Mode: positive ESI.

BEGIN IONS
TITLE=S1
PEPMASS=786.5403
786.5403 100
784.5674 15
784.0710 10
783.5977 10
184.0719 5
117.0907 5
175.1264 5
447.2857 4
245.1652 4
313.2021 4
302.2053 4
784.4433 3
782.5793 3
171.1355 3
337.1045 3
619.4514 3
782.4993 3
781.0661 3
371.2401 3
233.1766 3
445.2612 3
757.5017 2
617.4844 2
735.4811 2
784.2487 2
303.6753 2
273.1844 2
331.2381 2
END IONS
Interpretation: Tentative composition C46H77NO7P+. A better scan would help confirm this. Retention 510 s.

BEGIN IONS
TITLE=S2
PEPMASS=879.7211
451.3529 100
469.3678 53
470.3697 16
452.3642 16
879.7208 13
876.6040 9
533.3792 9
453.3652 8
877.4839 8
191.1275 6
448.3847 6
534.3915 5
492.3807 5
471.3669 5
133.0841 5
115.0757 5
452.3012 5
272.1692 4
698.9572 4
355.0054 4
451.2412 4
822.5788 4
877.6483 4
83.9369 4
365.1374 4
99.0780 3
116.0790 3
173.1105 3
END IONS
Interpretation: Tentative composition C58H96NaO4+. (p = 0.88). Retention 511 s.
Peak assignments: m/z 879.7208 C58H96NaO4+ precursor | m/z 469.3678 C31H49O3+ | m/z 452.3642 C31H48O2+• | m/z 451.3529 C29H48NaO2+ | m/z 191.1275 C9H19O4+ | m/z 115.0757 C6H11O2+

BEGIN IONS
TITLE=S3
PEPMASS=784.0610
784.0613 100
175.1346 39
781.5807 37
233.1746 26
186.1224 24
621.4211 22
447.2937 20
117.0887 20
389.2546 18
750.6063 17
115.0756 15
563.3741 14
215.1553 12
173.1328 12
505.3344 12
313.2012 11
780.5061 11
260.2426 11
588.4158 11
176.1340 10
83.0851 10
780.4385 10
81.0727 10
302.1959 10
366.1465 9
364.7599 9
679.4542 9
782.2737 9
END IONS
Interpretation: By mass alone: 173.1328 C13H17+, 115.0756 C6H11O2+, 83.0851 C6H11+. No confident formula. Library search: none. Retention 512 s.

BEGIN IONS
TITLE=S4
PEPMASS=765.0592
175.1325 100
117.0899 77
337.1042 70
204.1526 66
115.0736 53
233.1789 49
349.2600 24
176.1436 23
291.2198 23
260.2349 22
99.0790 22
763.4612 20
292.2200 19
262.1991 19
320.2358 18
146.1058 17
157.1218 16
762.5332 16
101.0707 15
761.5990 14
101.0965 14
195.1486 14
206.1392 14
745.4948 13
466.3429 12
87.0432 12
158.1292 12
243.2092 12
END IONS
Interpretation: By mass alone: 101.0965 C6H13O+, 101.0707 C4H9N2O+, 87.0432 C4H7O2+. No confident formula. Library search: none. Retention 512 s.

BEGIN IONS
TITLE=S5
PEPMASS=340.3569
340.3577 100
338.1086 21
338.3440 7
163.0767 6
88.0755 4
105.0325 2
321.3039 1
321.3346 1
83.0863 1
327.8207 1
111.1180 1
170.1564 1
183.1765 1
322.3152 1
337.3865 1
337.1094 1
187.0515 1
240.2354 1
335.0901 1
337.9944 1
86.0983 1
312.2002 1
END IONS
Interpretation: Tentative composition C22H46NO+. A better scan would help confirm this. Retention 514 s.

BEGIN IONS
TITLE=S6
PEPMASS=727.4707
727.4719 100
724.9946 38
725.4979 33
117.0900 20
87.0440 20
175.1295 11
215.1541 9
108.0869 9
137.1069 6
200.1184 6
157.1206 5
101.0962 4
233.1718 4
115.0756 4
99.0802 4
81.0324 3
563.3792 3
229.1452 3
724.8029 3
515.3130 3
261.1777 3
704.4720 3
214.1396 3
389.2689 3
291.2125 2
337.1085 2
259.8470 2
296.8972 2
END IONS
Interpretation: By mass alone: 137.1069 C8H13N2+, 115.0756 C6H11O2+, 101.0962 C6H13O+, 87.0440 C4H7O2+. No confident formula. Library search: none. Retention 514 s.

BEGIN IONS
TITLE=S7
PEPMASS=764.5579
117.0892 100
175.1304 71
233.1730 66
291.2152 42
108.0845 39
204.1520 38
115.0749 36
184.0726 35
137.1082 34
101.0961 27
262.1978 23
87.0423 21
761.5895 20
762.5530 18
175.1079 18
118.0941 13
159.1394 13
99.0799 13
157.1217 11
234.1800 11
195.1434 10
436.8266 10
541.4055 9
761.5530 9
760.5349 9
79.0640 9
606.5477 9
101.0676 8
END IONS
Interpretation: Tentative composition C44H79NO7P+. A better scan would help confirm this. Much of the strong signal is not assigned to this ion. Retention 515 s.

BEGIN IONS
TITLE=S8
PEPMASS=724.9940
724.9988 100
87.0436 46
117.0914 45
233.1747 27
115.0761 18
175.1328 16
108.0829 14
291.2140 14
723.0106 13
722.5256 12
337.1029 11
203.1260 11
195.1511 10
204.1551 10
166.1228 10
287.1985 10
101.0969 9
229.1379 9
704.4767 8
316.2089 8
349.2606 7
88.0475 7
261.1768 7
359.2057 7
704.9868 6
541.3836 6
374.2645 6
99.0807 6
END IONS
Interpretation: Precursor loses HF to 704.9868. By mass alone: 166.1228 C10H16NO+, 117.0914 C6H13O2+, 99.0807 C6H11O+, 87.0436 C4H7O2+. No confident formula. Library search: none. Retention 516 s.

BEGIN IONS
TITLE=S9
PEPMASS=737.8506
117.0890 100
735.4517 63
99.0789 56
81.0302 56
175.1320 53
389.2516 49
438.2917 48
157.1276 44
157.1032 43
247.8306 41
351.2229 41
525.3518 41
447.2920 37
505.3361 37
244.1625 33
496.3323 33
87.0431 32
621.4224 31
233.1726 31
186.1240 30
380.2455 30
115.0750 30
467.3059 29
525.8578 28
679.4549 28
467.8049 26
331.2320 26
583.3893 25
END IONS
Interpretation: By mass alone: 87.0431 C4H7O2+. No confident formula. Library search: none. Retention 517 s.

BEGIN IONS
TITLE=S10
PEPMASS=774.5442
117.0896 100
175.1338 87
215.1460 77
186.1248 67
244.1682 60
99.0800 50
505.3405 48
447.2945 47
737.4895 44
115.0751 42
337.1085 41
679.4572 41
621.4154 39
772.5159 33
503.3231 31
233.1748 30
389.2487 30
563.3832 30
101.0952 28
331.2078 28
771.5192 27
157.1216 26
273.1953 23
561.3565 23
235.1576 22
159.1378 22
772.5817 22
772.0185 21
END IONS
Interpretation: By mass alone: 159.1378 C9H19O2+, 115.0751 C6H11O2+. No confident formula. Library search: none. Retention 518 s.

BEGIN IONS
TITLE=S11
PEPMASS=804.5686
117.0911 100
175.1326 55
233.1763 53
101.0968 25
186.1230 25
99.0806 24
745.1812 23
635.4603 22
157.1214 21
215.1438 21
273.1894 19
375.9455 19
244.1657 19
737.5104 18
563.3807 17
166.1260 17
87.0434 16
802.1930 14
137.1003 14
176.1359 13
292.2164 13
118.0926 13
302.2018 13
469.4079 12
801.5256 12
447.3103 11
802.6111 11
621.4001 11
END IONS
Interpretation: By mass alone: 117.0911 C6H13O2+, 99.0806 C6H11O+, 87.0434 C4H7O2+. No confident formula. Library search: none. Retention 521 s.

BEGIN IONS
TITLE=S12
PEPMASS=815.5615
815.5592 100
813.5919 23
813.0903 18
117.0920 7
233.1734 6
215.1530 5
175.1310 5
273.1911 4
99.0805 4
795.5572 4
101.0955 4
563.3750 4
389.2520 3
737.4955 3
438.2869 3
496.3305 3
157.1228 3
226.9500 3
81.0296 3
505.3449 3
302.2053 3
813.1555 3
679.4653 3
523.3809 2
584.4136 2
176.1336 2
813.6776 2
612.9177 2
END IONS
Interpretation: Tentative composition C42H82NNaO10P+. What was isolated is the M+1 isotope of that ion. Retention 522 s.

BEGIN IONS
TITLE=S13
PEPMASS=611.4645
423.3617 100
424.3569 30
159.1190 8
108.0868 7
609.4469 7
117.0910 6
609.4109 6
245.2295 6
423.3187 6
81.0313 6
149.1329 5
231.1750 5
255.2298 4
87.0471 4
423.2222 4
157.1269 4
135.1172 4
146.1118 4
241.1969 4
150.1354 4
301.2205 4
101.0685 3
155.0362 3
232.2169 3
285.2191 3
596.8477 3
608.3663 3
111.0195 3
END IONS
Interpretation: Tentative composition C39H63O5+. A better scan would help confirm this. (p = 0.84). Retention 523 s.
Peak assignments: m/z 423.3617 C30H47O+ | m/z 255.2298 C16H31O2+ | m/z 231.1750 C16H23O+ | m/z 149.1329 C11H17+ | m/z 135.1172 C10H15+ | m/z 117.0910 C6H13O2+

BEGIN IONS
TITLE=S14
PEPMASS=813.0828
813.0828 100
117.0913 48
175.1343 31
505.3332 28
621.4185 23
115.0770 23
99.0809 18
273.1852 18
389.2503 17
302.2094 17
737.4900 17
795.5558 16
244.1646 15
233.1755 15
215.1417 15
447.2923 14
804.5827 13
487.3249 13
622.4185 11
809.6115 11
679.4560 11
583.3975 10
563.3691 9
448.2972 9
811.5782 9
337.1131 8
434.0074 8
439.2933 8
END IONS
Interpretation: By mass alone: 117.0913 C6H13O2+, 99.0809 C6H11O+. No confident formula. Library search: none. Retention 524 s.

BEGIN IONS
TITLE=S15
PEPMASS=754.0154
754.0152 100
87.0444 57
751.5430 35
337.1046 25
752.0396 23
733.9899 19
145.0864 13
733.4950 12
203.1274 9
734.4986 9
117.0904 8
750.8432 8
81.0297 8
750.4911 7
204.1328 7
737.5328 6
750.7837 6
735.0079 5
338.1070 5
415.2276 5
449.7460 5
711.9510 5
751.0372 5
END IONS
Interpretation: By mass alone: 145.0864 C7H13O3+, 87.0444 C4H7O2+. No confident formula. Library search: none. Retention 524 s.

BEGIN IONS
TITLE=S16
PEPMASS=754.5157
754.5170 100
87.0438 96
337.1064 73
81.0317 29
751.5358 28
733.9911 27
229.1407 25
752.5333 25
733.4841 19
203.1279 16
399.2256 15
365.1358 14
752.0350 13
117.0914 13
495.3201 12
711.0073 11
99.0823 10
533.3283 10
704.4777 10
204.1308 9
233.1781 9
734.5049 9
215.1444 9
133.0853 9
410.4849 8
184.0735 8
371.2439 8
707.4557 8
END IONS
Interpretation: By mass alone: 117.0914 C6H13O2+, 87.0438 C4H7O2+. No confident formula. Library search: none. Retention 525 s.

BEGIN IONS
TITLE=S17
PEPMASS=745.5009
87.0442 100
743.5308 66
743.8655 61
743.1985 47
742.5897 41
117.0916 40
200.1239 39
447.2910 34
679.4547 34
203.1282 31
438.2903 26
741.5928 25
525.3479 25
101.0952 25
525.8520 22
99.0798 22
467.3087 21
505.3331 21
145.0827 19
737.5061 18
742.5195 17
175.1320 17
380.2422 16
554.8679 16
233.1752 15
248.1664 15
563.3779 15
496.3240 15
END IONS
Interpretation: By mass alone: 117.0916 C6H13O2+, 87.0442 C4H7O2+. No confident formula. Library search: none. Retention 526 s.

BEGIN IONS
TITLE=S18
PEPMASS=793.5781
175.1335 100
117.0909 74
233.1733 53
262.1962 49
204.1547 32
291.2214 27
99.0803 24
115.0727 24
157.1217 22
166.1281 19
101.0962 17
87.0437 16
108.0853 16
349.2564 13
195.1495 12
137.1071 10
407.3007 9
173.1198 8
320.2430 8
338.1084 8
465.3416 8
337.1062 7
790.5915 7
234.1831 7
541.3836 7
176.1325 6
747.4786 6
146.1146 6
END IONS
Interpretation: By mass alone: 137.1071 C8H13N2+, 117.0909 C6H13O2+, 101.0962 C6H13O+, 99.0803 C6H11O+, 87.0437 C4H7O2+. No confident formula. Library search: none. Retention 526 s.

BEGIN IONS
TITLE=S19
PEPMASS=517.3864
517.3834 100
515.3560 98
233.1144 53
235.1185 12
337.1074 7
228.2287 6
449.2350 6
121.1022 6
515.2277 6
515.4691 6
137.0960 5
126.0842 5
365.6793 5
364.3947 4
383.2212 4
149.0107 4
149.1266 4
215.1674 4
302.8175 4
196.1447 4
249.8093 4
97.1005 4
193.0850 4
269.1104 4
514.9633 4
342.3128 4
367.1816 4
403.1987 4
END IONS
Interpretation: The ion is C30H54NaO5+. A better scan would help confirm this. Retention 526 s.

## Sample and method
Sample origin: Homo sapiens
MS platform: maXis
Preparation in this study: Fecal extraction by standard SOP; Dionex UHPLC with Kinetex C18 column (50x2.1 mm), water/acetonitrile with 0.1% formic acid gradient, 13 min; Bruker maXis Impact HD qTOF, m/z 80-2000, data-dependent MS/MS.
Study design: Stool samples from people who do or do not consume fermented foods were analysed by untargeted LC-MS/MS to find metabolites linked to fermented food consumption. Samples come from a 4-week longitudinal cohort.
Run details: material: feces
Data set: Danone fermentation study
